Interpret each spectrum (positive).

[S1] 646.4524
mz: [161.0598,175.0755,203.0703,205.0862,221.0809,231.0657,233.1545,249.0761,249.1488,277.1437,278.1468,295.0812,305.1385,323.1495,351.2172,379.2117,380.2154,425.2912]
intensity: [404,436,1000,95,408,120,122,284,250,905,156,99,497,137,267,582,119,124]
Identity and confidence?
Tentative composition C34H64NO10+. tR 7.1 min.
Peak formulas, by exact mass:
m/z 161.0598 C10H9O2+
m/z 175.0755 C11H11O2+
m/z 203.0703 C12H11O3+
m/z 205.0862 C12H13O3+
m/z 221.0809 C12H13O4+
m/z 231.0657 C13H11O4+
m/z 233.1545 C15H21O2+
m/z 249.0761 C13H13O5+
m/z 249.1488 C15H21O3+
m/z 277.1437 C16H21O4+
m/z 295.0812 C14H15O7+
m/z 305.1385 C17H21O5+
m/z 323.1495 C17H23O6+
m/z 351.2172 C20H31O5+
m/z 425.2912 C24H41O6+

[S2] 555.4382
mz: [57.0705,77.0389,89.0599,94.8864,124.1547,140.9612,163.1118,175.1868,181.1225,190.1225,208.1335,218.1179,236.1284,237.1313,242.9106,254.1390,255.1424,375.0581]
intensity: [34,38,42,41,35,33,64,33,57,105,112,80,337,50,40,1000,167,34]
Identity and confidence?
Tentative composition C31H59N2O6+. Confidence 0.57. tR 7.1 min.
Peak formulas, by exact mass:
m/z 163.1118 C11H15O+
m/z 181.1225 C11H17O2+
m/z 190.1225 C12H16NO+
m/z 208.1335 C12H18NO2+
m/z 218.1179 C13H16NO2+
m/z 236.1284 C13H18NO3+
m/z 254.1390 C13H20NO4+

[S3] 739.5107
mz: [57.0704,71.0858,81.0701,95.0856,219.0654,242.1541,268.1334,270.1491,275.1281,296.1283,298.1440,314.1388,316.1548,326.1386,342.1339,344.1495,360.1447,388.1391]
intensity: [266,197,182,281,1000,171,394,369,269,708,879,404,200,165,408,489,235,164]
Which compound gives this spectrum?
Fragments with one fitting formula: 95.0856 C7H11+, 81.0701 C6H9+, 71.0858 C5H11+, 57.0704 C4H9+. tR 7.1 min.

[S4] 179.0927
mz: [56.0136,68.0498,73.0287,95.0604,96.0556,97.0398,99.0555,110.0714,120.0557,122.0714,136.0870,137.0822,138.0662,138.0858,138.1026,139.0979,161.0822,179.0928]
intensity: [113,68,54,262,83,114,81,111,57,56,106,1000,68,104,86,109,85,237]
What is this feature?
Likely formula C8H10N4O ([M+H]+, ion C8H11N4O+). Confidence 0.82. tR 7.1 min.
Peak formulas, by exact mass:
m/z 56.0136 C2H2NO+
m/z 68.0498 C4H6N+
m/z 95.0604 C5H7N2+ loss of C3H4N2O
m/z 96.0556 C4H6N3+ loss of C4H5NO
m/z 97.0398 C4H5N2O+ loss of C4H6N2
m/z 99.0555 C4H7N2O+ loss of C4H4N2
m/z 110.0714 C5H8N3+ loss of C3H3NO
m/z 120.0557 C6H6N3+ loss of C2H5NO
m/z 122.0714 C6H8N3+ loss of C2H3NO
m/z 136.0870 C7H10N3+ loss of HNCO
m/z 137.0822 C6H9N4+ loss of C2H2O
m/z 138.0662 C6H8N3O+ loss of C2H3N
m/z 161.0822 C8H9N4+ loss of H2O
m/z 179.0928 C8H11N4O+ (precursor)

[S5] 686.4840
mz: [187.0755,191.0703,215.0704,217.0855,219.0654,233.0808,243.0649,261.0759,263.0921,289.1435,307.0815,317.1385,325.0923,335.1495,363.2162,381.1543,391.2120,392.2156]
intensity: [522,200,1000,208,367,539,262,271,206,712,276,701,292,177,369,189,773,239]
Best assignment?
Unknown. tR 7.2 min.

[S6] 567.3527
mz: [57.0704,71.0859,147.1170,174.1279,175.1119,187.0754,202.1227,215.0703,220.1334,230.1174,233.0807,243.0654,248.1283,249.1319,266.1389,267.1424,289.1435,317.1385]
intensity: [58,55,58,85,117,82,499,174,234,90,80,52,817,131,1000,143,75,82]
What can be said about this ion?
Fragments with one fitting formula: 174.1279 C12H16N+, 147.1170 C11H15+, 71.0859 C5H11+, 57.0704 C4H9+. tR 7.2 min.

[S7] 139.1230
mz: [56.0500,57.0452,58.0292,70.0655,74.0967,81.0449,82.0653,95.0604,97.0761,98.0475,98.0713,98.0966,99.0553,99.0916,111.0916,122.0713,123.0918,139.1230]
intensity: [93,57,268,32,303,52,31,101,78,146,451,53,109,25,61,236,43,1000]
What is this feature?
Tentative composition C8H15N2+. A better scan would help confirm this. tR 7.2 min.

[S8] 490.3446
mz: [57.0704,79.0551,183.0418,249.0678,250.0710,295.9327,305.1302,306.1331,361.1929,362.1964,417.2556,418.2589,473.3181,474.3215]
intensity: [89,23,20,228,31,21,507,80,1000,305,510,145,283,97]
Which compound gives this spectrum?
Tentative composition C29H49NO3P+. Likely class: Benzene and substituted derivatives. A better scan would help confirm this. Confidence 0.77. tR 7.2 min.
Structure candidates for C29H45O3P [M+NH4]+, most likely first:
bis(2,4-ditert-butylphenyl) methyl phosphite, COP(Oc1ccc(C(C)(C)C)cc1C(C)(C)C)Oc1ccc(C(C)(C)C)cc1C(C)(C)C (29%)
CC(C)(C)c1ccc(OP(C)(=O)Oc2ccc(C(C)(C)C)cc2C(C)(C)C)c(C(C)(C)C)c1 (8%)
something else (63%)
Peak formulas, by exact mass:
m/z 57.0704 C4H9+
m/z 249.0678 C13H14O3P+
m/z 305.1302 C17H22O3P+
m/z 361.1929 C21H30O3P+
m/z 417.2556 C25H38O3P+ loss of C4H11N
m/z 473.3181 C29H46O3P+ loss of NH3

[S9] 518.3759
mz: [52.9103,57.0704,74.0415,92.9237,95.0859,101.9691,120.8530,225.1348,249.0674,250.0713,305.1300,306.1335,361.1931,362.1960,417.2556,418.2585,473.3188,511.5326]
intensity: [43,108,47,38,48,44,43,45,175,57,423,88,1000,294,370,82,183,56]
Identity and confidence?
Mass differences fit C2H7N to 473.3188. Fragments with one fitting formula: 57.0704 C4H9+. Ranked ion formulas (unconfirmed): C31H53NO3P+ (score 0.14, explains 55%). tR 7.2 min.

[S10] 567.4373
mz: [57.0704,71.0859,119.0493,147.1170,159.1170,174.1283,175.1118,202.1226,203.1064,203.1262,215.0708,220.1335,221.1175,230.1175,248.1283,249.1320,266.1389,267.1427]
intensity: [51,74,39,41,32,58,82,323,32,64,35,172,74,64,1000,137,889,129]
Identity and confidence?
Tentative composition C32H59N2O6+. Confidence 0.66. tR 7.2 min.
Peak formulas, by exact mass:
m/z 57.0704 C4H9+
m/z 71.0859 C5H11+
m/z 147.1170 C11H15+
m/z 174.1283 C12H16N+
m/z 175.1118 C12H15O+
m/z 202.1226 C13H16NO+
m/z 220.1335 C13H18NO2+
m/z 221.1175 C13H17O3+
m/z 230.1175 C14H16NO2+
m/z 248.1283 C14H18NO3+
m/z 266.1389 C14H20NO4+

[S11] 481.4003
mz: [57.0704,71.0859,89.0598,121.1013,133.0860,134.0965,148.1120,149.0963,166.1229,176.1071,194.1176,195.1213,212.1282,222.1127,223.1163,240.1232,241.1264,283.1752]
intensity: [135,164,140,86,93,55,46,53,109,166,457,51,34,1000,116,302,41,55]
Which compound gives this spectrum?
Likely formula C28H49NO4 ([M+NH4]+, ion C28H53N2O4+). Confidence 0.80. tR 7.2 min.
Peak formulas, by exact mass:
m/z 57.0704 C4H9+
m/z 71.0859 C5H11+
m/z 121.1013 C9H13+
m/z 134.0965 C9H12N+
m/z 148.1120 C10H14N+
m/z 149.0963 C10H13O+
m/z 166.1229 C10H16NO+
m/z 176.1071 C11H14NO+
m/z 194.1176 C11H16NO2+
m/z 222.1127 C12H16NO3+
m/z 240.1232 C12H18NO4+

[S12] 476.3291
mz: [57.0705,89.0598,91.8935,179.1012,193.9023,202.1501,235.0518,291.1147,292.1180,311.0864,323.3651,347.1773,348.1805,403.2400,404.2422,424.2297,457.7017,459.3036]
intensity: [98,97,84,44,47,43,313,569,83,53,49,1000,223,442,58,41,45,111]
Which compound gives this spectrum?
Tentatively bis(2,4-ditert-butylphenyl) hydrogen phosphite, CC(C)(C)c1ccc(OP(O)Oc2ccc(C(C)(C)C)cc2C(C)(C)C)c(C(C)(C)C)c1 (C28H43O3P, [M+NH4]+). Confidence 0.57. tR 7.2 min.
Structure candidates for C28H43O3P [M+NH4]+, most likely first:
bis(2,4-ditert-butylphenyl) hydrogen phosphite, CC(C)(C)c1ccc(OP(O)Oc2ccc(C(C)(C)C)cc2C(C)(C)C)c(C(C)(C)C)c1 (57%)
something else (43%)
Peak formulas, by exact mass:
m/z 57.0705 C4H9+
m/z 235.0518 C12H12O3P+
m/z 291.1147 C16H20O3P+
m/z 347.1773 C20H28O3P+
m/z 403.2400 C24H36O3P+ loss of C4H11N
m/z 459.3036 C28H44O3P+ loss of NH3

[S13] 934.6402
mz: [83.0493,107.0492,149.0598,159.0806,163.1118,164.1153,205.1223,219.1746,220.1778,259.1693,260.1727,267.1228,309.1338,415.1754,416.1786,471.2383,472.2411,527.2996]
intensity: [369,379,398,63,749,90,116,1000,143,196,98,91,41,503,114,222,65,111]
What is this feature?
Tentatively CC(C)(C)c1cc(CCC(=O)OCC(CO)(COC(=O)CCc2cc(C(C)(C)C)c(O)c(C(C)(C)C)c2)COC(=O)CCc2cc(C(C)(C)C)c(O)c(C(C)(C)C)c2)cc(C(C)(C)C)c1O (C56H84O10, [M+NH4]+). Confidence 0.68. tR 7.3 min.
Structure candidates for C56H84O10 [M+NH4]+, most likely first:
CC(C)(C)c1cc(CCC(=O)OCC(CO)(COC(=O)CCc2cc(C(C)(C)C)c(O)c(C(C)(C)C)c2)COC(=O)CCc2cc(C(C)(C)C)c(O)c(C(C)(C)C)c2)cc(C(C)(C)C)c1O (68%)
something else (32%)
Peak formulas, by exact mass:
m/z 83.0493 C5H7O+
m/z 107.0492 C7H7O+
m/z 149.0598 C9H9O2+
m/z 159.0806 C11H11O+
m/z 163.1118 C11H15O+
m/z 205.1223 C13H17O2+
m/z 219.1746 C15H23O+
m/z 259.1693 C17H23O2+
m/z 267.1228 C14H19O5+
m/z 309.1338 C16H21O6+
m/z 415.1754 C23H27O7+
m/z 471.2383 C27H35O7+
m/z 527.2996 C31H43O7+

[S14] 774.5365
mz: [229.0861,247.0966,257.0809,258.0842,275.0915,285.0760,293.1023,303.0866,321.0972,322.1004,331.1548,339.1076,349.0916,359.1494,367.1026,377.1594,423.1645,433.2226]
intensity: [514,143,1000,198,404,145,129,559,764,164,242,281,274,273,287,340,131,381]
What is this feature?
Not annotated. tR 7.3 min.

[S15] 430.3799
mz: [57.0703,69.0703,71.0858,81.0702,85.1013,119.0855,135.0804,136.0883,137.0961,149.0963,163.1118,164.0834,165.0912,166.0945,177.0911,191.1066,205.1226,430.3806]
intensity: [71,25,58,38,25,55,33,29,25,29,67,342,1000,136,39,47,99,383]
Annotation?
Fragments with one fitting formula: 165.0912 C10H13O2+, 163.1118 C11H15O+, 119.0855 C9H11+, 71.0858 C5H11+, 57.0703 C4H9+. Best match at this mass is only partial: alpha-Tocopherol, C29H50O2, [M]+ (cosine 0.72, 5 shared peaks). tR 7.3 min.

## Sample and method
Source: Homo sapiens
Acquired on: Q Exactive
Sample metadata: material: human milk
